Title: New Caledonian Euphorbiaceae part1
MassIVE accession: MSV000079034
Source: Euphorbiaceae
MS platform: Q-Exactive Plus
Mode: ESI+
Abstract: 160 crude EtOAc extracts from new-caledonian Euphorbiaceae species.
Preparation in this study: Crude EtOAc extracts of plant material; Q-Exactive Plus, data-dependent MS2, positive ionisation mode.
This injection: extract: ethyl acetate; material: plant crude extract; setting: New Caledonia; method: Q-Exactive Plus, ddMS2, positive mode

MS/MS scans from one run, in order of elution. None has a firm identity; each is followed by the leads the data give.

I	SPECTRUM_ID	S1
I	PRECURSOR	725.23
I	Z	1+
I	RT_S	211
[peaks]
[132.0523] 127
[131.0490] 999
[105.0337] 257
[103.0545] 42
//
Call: Ion formula probably C36H38NO15+. What was isolated is the M+1 isotope of that ion.

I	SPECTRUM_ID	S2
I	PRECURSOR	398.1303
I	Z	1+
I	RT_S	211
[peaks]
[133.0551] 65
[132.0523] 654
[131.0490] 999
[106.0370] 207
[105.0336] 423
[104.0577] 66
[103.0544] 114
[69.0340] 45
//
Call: Ion formula probably C22H21O7+. What was isolated is the M+1 isotope of that ion.

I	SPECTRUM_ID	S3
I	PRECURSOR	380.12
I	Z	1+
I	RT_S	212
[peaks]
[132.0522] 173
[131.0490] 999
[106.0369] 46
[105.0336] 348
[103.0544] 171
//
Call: Ion formula probably C22H19O6+. What was isolated is the M+1 isotope of that ion.
